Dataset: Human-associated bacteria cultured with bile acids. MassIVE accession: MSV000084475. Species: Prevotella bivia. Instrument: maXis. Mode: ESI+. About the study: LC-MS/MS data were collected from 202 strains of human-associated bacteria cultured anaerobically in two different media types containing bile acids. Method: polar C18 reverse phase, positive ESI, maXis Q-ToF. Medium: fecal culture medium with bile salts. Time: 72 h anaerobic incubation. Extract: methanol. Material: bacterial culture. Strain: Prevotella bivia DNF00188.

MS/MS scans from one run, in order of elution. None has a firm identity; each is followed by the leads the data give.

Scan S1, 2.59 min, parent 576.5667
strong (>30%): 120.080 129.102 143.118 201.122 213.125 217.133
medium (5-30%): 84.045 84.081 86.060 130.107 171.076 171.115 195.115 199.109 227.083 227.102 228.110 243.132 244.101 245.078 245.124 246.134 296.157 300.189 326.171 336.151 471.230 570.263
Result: Small ions: 171.076 C7H11N2O3+, 143.118 C7H15N2O+, 120.080 C8H10N+, 86.060 C4H8NO+, 84.081 C5H10N+. Often a marker: 120.080 (phenylalanine immonium), 84.081 (lysine or pipecolate immonium); isomers are possible. No formula scored well. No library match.

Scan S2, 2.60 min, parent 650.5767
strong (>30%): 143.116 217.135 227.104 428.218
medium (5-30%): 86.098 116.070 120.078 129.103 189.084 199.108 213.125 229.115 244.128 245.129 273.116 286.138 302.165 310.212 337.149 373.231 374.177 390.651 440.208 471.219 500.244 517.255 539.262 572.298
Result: Small ions: 129.103 C6H13N2O+, 116.070 C5H10NO2+. No formula scored well. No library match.

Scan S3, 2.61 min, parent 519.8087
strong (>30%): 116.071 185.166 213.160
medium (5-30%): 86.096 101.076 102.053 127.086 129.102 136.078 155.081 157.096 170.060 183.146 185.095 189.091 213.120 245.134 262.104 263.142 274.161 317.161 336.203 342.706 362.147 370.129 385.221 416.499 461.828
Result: Small ions: 116.071 C5H10NO2+, 86.096 C5H12N+. Often a marker: 86.096 (leucine or isoleucine immonium); isomers are possible. No formula scored well. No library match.

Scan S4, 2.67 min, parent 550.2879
strong (>30%): 86.097 [C5H12N+] 187.107 286.140 [C12H20N3O5+]
medium (5-30%): 84.079 102.055 [C4H8NO2+] 127.087 [C6H11N2O+] 132.063 143.121 159.090 166.089 171.112 [C8H15N2O2+] 183.152 188.111 213.121 215.154 [C14H19N2+] 225.160 [C12H21N2O2+] 226.123 [C15H16NO+] 227.174 254.115 274.117 [C14H16N3O3+] 287.137 357.214 358.215 366.105 [C14H16N5O7+] 385.209 [C17H29N4O6+] 386.213 505.237 532.266
Result: Ion formula probably C26H40N5O8+. Estimated probability 0.52.

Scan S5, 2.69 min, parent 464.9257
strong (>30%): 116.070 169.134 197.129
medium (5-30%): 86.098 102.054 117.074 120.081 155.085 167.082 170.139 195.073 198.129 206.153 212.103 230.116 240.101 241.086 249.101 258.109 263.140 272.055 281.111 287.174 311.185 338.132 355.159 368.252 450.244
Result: Small ions: 169.134 C9H17N2O+, 155.085 C12H11+, 120.081 C8H10N+, 102.054 C4H8NO2+. Often a marker: 120.081 (phenylalanine immonium); isomers are possible. No formula scored well. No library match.

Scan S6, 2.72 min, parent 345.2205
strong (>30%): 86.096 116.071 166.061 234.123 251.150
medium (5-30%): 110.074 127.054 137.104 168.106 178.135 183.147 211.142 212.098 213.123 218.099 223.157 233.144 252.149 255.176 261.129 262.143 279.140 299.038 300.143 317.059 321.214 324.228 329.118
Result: Small ions: 127.054 C10H7+, 116.071 C5H10NO2+, 86.096 C5H12N+. Often a marker: 86.096 (leucine or isoleucine immonium); isomers are possible. No formula scored well. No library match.

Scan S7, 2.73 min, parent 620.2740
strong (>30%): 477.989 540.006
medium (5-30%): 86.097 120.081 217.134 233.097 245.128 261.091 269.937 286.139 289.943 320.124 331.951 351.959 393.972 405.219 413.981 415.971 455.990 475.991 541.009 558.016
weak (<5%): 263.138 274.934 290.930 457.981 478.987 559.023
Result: Likely formula C29H41N5O8S ([M+H]+, ion C29H42N5O8S+). Some main peaks are unassigned, so the spectrum may be mixed.

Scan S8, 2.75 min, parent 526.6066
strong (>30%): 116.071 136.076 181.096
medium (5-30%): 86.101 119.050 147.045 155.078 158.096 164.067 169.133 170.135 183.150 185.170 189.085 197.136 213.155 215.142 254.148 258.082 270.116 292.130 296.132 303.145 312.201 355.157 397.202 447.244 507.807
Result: Small ions: 136.076 C8H10NO+, 116.071 C5H10NO2+. Often a marker: 136.076 (tyrosine immonium); isomers are possible. No formula scored well. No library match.

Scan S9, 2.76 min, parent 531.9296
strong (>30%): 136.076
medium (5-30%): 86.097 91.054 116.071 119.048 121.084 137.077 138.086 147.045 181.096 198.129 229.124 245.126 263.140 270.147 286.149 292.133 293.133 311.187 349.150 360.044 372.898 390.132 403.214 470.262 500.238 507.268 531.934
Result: Small ions: 136.076 C8H10NO+, 116.071 C5H10NO2+, 91.054 C7H7+, 86.097 C5H12N+. Often a marker: 136.076 (tyrosine immonium), 86.097 (leucine or isoleucine immonium); isomers are possible. No formula scored well. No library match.

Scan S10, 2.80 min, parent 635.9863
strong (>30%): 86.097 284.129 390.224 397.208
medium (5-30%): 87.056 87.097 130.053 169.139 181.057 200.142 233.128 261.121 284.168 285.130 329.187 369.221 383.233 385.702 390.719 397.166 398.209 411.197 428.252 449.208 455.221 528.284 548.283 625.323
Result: Small ions: 87.056 C3H7N2O+, 86.097 C5H12N+. Often a marker: 86.097 (leucine or isoleucine immonium); isomers are possible. No formula scored well. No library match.

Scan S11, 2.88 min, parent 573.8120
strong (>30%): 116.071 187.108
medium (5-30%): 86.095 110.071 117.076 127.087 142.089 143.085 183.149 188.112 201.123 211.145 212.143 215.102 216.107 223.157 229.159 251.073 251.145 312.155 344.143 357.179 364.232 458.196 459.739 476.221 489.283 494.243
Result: Small ions: 143.085 C11H11+, 127.087 C6H11N2O+, 116.071 C5H10NO2+, 110.071 C5H8N3+. No formula scored well. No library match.

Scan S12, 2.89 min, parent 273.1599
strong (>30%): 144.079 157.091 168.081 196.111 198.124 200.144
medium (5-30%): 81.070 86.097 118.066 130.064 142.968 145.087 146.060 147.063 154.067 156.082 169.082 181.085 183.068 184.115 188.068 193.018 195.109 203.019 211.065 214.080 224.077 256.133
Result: Ion formula probably C16H21N2O2+. A better scan would help confirm this.

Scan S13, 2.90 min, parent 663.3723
strong (>30%): 86.097 [C5H12N+] 187.111 [C13H15O+] 199.182 227.173 286.139 [C12H20N3O5+] 357.221 385.208 [C17H29N4O6+] 399.224 [C18H31N4O6+]
medium (5-30%): 87.100 116.071 [C5H10NO2+] 120.081 [C8H10N+] 121.063 156.080 198.131 215.103 [C9H15N2O4+] 228.178 265.146 266.160 [C11H24NO6+] 272.124 [C11H18N3O5+] 276.121 284.196 [C14H26N3O3+] 400.233 419.199 466.189 470.299 471.299 498.289 [C30H36N5O2+] 663.372 [C32H51N6O9+ (precursor)]
Result: Likely formula C32H50N6O9 ([M+H]+, ion C32H51N6O9+). A better scan would help confirm this. Estimated probability 0.88.

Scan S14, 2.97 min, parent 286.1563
strong (>30%): 130.065 [C9H8N+]
medium (5-30%): 84.962 100.980 112.019 116.070 [C5H10NO2+] 123.117 [C9H15+] 129.023 131.067 132.079 141.099 142.124 [C8H16NO+] 160.079 166.999 170.064 178.893 183.093 197.012 215.021 222.154 242.115 244.044 266.047
weak (<5%): 126.074 127.087 137.005 159.100 184.110 210.893
Result: Likely formula C16H19N3O2 ([M+H]+, ion C16H20N3O2+). A better scan would help confirm this. Estimated probability 0.85.

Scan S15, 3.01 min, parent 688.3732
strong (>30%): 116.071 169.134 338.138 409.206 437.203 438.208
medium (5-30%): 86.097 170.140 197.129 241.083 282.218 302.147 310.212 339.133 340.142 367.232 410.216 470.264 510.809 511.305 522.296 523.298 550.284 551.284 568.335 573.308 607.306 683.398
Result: Small ions: 169.134 C9H17N2O+, 116.071 C5H10NO2+. No formula scored well. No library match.
